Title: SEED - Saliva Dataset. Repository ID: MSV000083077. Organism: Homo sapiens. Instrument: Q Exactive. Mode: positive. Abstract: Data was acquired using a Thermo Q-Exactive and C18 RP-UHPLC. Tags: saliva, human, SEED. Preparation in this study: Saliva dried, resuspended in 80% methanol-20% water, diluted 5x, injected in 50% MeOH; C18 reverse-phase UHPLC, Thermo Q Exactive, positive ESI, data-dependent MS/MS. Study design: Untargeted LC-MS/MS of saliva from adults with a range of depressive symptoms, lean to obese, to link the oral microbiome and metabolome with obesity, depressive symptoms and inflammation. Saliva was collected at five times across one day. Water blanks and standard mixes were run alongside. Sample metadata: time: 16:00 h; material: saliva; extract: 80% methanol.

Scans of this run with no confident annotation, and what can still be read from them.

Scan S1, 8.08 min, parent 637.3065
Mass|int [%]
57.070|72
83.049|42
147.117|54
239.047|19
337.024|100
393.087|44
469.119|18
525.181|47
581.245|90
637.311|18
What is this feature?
Tentatively CC(C)(C)c1ccc(OP2(=O)OCC3(CO2)COP(=O)(Oc2ccc(C(C)(C)C)cc2C(C)(C)C)OC3)c(C(C)(C)C)c1 (C33H50O8P2, [M+H]+). Class: Organic phosphoric acids and derivatives.
Peak assignments: 57.070 C4H9+; 83.049 C5H7O+; 147.117 C11H15+; 239.047 C11H12O4P+; 337.024 C11H15O8P2+; 393.087 C15H23O8P2+; 469.119 C21H27O8P2+; 525.181 C25H35O8P2+; 581.245 C29H43O8P2+ (C4H8 lost); 637.311 C33H51O8P2+ (precursor)
Ranked candidates for C33H50O8P2 [M+H]+: CC(C)(C)c1ccc(OP2(=O)OCC3(CO2)COP(=O)(Oc2ccc(C(C)(C)C)cc2C(C)(C)C)OC3)c(C(C)(C)C)c1, p=0.65; not listed, p=0.35

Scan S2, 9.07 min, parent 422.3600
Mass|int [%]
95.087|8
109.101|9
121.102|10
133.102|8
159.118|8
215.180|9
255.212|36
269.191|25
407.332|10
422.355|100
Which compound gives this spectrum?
Small ions: 159.118 C12H15+, 133.102 C10H13+, 121.102 C9H13+, 109.101 C8H13+.

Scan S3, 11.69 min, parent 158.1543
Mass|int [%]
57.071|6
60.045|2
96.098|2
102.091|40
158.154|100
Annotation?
Tentatively N,N-dibutylformamide, CCCCN(C=O)CCCC (C9H19NO, [M+H]+).
Peak assignments: 57.071 C4H9+; 60.045 C2H6NO+ (C7H14 lost); 102.091 C5H12NO+ (C4H8 lost); 158.154 C9H20NO+ (precursor)
Ranked candidates for C9H19NO [M+H]+: N,N-dibutylformamide, CCCCN(C=O)CCCC, p=0.51; not listed, p=0.49

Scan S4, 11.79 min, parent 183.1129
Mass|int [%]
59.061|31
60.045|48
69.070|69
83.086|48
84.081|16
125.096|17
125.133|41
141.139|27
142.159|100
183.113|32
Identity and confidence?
Best ion formula, uncertain: C9H15N2O2+.
Peak assignments: 59.061 C2H7N2+; 60.045 C2H6NO+; 69.070 C5H9+; 83.086 C6H11+; 84.081 C5H10N+ (C4H5NO2 lost); 125.096 C8H13O+ (CH2N2O lost); 183.113 C9H15N2O2+ (precursor)

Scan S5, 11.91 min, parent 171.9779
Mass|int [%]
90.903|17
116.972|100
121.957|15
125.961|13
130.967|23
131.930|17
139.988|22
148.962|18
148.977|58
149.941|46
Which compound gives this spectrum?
Reads as inorganic or metal-containing ion.

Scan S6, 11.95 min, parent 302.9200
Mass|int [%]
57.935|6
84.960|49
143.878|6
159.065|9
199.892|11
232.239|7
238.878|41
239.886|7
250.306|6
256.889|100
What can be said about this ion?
Reads as inorganic or metal-containing ion.
